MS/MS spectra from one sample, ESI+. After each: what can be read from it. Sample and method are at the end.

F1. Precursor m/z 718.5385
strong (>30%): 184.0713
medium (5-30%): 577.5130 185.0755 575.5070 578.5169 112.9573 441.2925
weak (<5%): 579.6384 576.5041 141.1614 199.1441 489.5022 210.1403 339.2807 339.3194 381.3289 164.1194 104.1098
Tentative composition C39H77NO8P+. A better scan would help confirm this. Observed at 9.7 min.
Assigned peaks: 184.0713 = C5H15NO4P+ | 489.5022 = C34H65O+ | 577.5130 = C37H69O4+

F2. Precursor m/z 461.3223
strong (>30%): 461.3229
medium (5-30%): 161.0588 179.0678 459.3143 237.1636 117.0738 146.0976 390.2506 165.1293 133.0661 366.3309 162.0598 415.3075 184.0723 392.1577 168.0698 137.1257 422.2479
Tentative composition C28H45O5+. Observed at 8.9 min.

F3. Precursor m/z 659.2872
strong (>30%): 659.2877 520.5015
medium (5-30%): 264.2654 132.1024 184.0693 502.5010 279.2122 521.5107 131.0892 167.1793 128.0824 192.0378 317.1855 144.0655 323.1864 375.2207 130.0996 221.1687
Low-mass fragments fit 167.1793 C12H23+, 144.0655 C6H10NO3+, 132.1024 C6H14NO2+. Formula: undetermined. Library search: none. Observed at 8.3 min.

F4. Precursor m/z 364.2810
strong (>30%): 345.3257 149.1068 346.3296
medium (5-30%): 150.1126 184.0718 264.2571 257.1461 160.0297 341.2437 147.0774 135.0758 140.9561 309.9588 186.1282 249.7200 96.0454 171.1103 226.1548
Tentative composition C20H39NNaO3+. Another ion of the same compound would help confirm this. Some main peaks are unassigned, so the spectrum may be mixed. Observed at 7.2 min.

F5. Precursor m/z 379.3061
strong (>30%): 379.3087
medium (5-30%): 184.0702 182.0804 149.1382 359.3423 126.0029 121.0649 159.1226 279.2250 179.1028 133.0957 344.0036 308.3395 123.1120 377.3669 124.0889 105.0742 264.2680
Low-mass fragments fit 159.1226 C6H15N4O+, 149.1382 C5H17N4O+, 133.0957 C5H13N2O2+, 121.0649 C8H9O+. Formula: undetermined. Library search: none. Observed at 7.7 min.

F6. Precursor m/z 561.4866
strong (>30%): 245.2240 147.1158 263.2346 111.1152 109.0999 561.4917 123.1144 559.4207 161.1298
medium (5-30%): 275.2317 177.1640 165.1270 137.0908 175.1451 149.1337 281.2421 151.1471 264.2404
Composition C36H65O4+; not identified further. Some main peaks are unassigned, so the spectrum may be mixed. Observed at 8.2 min.

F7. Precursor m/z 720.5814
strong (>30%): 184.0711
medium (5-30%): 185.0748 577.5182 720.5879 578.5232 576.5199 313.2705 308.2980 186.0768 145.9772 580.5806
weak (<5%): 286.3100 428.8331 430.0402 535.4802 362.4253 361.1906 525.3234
Tentative composition C40H83NO7P+. Class: Glycerophospholipids. Observed at 7.7 min.
Assigned peaks: 184.0711 = C9H12O4+• | 286.3100 = C18H40NO+ | 313.2705 = C19H37O3+ | 535.4802 = C31H68O4P+ | 577.5182 = C37H69O4+ | 578.5232 = C33H73NO4P+ | 720.5879 = precursor

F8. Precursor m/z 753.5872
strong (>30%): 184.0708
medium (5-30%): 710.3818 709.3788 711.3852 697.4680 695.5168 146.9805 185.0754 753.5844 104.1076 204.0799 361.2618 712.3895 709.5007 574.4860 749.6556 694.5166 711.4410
Tentative composition C43H82N2O6P+. Observed at 8.9 min.

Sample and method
Source: Homo sapiens
Instrument: maXis
This injection: material: cystic fibrosis sputum; dose: pH 7.5; treatment: culture in medium at set pH; clinical group: cystic fibrosis
Dataset: WinCF pH Experiment Dec 2015
MassIVE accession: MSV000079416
